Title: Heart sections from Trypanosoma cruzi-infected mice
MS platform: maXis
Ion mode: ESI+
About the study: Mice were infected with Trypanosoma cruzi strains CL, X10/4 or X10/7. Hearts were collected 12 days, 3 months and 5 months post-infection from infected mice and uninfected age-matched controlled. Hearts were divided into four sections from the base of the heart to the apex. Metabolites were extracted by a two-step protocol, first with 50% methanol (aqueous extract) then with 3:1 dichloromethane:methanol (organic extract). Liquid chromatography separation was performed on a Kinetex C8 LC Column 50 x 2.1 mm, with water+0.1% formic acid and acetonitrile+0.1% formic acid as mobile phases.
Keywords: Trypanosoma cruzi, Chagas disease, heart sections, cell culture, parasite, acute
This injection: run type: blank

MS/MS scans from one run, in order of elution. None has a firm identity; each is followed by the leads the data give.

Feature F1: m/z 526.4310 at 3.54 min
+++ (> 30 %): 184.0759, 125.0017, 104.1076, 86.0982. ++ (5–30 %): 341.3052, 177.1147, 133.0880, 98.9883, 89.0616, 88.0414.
Low-mass fragments fit 104.1076 C5H14NO+. Commonly read as 104.1076 (choline), though other structures fit.

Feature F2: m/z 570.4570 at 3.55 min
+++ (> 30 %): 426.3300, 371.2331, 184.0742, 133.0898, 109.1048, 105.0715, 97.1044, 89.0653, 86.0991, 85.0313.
No annotation.

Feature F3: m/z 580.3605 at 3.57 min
+++ (> 30 %): 184.0751 [C12H10NO+], 86.0995. ++ (5–30 %): 580.3645 [C28H55NO9P+ (precursor)], 341.3021, 185.0762, 126.0082, 125.0026, 104.1087, 98.9863, 95.0879.
Ion formula probably C28H55NO9P+. Likely class: Glycerophospholipids.

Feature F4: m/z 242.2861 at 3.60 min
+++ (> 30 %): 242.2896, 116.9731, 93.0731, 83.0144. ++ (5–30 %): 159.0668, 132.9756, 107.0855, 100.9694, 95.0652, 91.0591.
Ion formula probably C16H36N+. This scan alone may not settle the call.

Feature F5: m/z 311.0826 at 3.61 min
+++ (> 30 %): 156.0788, 108.0465, 92.0523 [C3H10NS+]. ++ (5–30 %): 311.0822 [C12H15N4O4S+ (precursor)], 309.3059, 173.0621, 156.0147, 154.0624 [C8H10O3+•], 149.0226 [C8H5O3+], 110.0639.
[M+H]+ of C12H14N4O4S, probably Sulfadimethoxine, COc1cc(NS(=O)(=O)c2ccc(N)cc2)nc(OC)n1.
Ranked candidates for C12H14N4O4S [M+H]+: Sulfadimethoxine, COc1cc(NS(=O)(=O)c2ccc(N)cc2)nc(OC)n1 (0.80) | Sulfadoxine, COc1ncnc(NS(=O)(=O)c2ccc(N)cc2)c1OC (0.11) | sulphamoprine, COc1cc(OC)nc(NS(=O)(=O)c2ccc(N)cc2)n1 (0.06) | not listed (0.03)

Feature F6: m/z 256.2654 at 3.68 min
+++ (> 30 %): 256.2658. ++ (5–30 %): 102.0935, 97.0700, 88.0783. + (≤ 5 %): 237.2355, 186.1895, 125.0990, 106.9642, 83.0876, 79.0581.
Composition C16H34NO+; not identified further. This scan alone may not settle the call.

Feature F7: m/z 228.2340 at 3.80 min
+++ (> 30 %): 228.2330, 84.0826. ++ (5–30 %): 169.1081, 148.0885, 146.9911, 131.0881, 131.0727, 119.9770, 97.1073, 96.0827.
Ion formula probably C14H30NO+. This scan alone may not settle the call. Some main peaks are unassigned, so the spectrum may be mixed.

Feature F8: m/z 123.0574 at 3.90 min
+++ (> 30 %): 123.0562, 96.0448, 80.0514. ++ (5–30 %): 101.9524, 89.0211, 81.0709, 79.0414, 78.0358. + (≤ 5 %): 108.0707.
Precursor loses HNCO to 80.0514, CH3NO to 78.0358.

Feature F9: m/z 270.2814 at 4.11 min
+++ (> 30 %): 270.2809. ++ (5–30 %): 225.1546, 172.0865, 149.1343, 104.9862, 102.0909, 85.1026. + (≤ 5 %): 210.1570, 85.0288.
Ion formula probably C17H36NO+. This scan alone may not settle the call.

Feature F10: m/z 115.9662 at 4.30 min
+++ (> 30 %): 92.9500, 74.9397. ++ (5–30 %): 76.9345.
Reads as inorganic or metal-containing ion.

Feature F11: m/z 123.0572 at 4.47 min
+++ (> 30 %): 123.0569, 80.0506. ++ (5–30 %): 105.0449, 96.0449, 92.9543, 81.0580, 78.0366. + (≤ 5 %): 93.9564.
Precursor loses HNCO to 80.0506. Low-mass fragments fit 105.0449 C6H5N2+, 96.0449 C5H6NO+, 80.0506 C5H6N+.

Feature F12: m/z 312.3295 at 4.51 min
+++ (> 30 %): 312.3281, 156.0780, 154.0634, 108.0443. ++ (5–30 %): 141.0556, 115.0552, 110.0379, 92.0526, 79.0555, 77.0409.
Unassigned.

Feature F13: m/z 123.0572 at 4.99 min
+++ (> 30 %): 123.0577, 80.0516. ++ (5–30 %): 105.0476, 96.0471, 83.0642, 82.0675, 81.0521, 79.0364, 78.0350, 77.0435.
Precursor loses HCN to 96.0471, HNCO to 80.0516, CH3NO to 78.0350. Low-mass fragments fit 78.0350 C5H4N+.

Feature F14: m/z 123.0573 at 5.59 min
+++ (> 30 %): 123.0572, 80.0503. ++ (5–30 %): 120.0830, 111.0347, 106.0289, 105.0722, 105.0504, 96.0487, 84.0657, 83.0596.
Precursor loses HNCO to 80.0503. Low-mass fragments fit 80.0503 C5H6N+.

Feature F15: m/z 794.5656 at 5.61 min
+++ (> 30 %): 184.0753 [C12H10NO+]. ++ (5–30 %): 652.5376, 651.5358, 185.0777, 125.0014, 93.0729, 91.0559, 86.0985, 81.0721, 79.0565.
Ion formula probably C45H81NO8P+. Likely class: Glycerophospholipids. This scan alone may not settle the call.

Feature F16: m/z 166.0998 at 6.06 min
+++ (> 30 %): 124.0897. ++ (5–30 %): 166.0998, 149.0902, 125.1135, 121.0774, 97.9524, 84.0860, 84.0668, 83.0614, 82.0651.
Precursor loses C2H2O to 124.0897, CH3NO to 121.0774. Low-mass fragments fit 83.0614 C4H7N2+.

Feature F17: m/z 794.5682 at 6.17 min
+++ (> 30 %): 651.5380 [C43H71O4+], 184.0751 [C12H10NO+]. ++ (5–30 %): 653.5517 [C43H73O4+], 652.5421 [C39H75NO4P+], 185.0787, 125.0024, 91.0563, 86.0983, 81.0716, 79.0560.
Composition C45H81NO8P+; not identified further. Likely class: Glycerophospholipids. This scan alone may not settle the call.

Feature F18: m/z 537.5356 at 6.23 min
+++ (> 30 %): 282.2812 [C18H36NO+]. ++ (5–30 %): 299.3072 [C18H39N2O+], 283.2841, 281.2969 [C18H37N2+]. + (≤ 5 %): 537.5403 [C34H69N2O2+ (precursor)].
[M+H]+ of C34H68N2O2; a weak lead is N-[2-(hexadecanoylamino)ethyl]hexadecanamide, CCCCCCCCCCCCCCCC(=O)NCCNC(=O)CCCCCCCCCCCCCCC or something close to it. Likely class: Fatty Acyls.
Ranked candidates for C34H68N2O2 [M+H]+: N-[2-(hexadecanoylamino)ethyl]hexadecanamide, CCCCCCCCCCCCCCCC(=O)NCCNC(=O)CCCCCCCCCCCCCCC (0.68) | not listed (0.32)

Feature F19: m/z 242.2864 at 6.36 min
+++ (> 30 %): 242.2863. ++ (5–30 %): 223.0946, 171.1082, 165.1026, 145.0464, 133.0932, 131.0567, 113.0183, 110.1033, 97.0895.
Ion formula probably C16H36N+. This scan alone may not settle the call.

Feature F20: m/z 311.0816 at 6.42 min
+++ (> 30 %): 156.0800 [C11H10N+], 108.0460. ++ (5–30 %): 309.1297, 196.0841 [C9H12N2O3+•], 174.1110, 141.0541 [C7H9O3+], 127.0496 [C5H7N2O2+], 113.0567, 92.0497 [C6H6N+], 85.0652 [C5H9O+].
[M+H]+ of C12H14N4O4S; probably Sulfadimethoxine, COc1cc(NS(=O)(=O)c2ccc(N)cc2)nc(OC)n1 or a near isomer.
Ranked candidates for C12H14N4O4S [M+H]+: Sulfadimethoxine, COc1cc(NS(=O)(=O)c2ccc(N)cc2)nc(OC)n1 (0.48) | Sulfadoxine, COc1ncnc(NS(=O)(=O)c2ccc(N)cc2)c1OC (0.21) | sulphamoprine, COc1cc(OC)nc(NS(=O)(=O)c2ccc(N)cc2)n1 (0.06) | not listed (0.25)

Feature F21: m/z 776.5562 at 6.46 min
+++ (> 30 %): 184.0750 [C12H10NO+]. ++ (5–30 %): 774.8705, 385.2766, 125.0028, 95.0890, 93.0709 [C7H9+], 91.0559, 86.0982, 81.0716, 79.0569.
Composition C45H79NO7P+; not identified further. Likely class: Glycerophospholipids. This scan alone may not settle the call.

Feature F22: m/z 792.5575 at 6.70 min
+++ (> 30 %): 184.0751 [C12H10NO+]. ++ (5–30 %): 651.5360 [C43H71O4+], 185.0780, 125.0015, 86.0981, 81.0711, 79.0564. + (≤ 5 %): 652.5400, 93.0721, 91.0557.
Composition C45H79NO8P+; not identified further. Likely class: Glycerophospholipids. This scan alone may not settle the call.

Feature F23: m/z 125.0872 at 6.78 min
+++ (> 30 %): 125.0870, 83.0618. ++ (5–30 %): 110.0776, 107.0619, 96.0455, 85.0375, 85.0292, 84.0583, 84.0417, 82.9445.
Not annotated.

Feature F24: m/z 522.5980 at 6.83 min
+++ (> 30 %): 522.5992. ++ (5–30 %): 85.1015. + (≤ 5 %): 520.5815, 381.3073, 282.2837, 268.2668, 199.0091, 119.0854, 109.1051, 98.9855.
Composition C36H76N+; not identified further.

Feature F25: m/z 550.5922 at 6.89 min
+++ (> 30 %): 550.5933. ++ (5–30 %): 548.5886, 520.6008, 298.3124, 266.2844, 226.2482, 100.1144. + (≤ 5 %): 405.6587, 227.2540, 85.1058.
Ion formula probably C37H76NO+.

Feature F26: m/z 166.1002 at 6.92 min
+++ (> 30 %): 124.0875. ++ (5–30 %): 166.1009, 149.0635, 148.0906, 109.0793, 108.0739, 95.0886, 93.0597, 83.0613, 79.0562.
Precursor loses H2O to 148.0906. Low-mass fragments fit 83.0613 C4H7N2+.

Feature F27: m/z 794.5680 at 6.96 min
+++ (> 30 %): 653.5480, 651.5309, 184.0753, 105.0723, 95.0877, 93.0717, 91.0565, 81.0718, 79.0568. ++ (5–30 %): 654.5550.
Composition C45H81NO8P+; not identified further. This scan alone may not settle the call.

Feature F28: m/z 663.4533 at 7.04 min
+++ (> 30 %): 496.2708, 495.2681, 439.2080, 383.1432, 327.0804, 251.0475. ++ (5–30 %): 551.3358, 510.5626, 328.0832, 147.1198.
Composition C42H64O4P+; not identified further. This scan alone may not settle the call.

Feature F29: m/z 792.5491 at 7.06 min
+++ (> 30 %): 184.0758 [C12H10NO+]. ++ (5–30 %): 651.5382 [C43H71O4+], 185.0796, 125.0013, 95.0868, 91.0555, 86.0987, 85.1036, 81.0715, 79.0560.
Likely formula C45H78NO8P ([M+H]+, ion C45H79NO8P+). Likely class: Glycerophospholipids. This scan alone may not settle the call.

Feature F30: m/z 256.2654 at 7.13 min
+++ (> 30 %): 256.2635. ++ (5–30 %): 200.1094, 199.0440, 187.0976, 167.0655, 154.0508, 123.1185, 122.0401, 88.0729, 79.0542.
Ion formula probably C16H34NO+. Possibly formed in the source.

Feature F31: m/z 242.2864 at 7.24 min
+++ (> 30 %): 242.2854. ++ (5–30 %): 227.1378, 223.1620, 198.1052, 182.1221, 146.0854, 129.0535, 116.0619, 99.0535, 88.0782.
Ion formula probably C16H36N+. This scan alone may not settle the call.

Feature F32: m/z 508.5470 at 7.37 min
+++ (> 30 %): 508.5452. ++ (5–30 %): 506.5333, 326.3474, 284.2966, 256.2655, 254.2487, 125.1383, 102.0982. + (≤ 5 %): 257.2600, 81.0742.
Ion formula probably C34H70NO+. This scan alone may not settle the call.

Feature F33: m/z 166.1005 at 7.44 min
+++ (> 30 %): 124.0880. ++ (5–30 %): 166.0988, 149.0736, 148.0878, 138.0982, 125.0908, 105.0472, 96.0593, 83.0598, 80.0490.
Unassigned.

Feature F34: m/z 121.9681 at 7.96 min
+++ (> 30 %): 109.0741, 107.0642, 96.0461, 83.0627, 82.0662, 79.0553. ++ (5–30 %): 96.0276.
No confident match or formula.
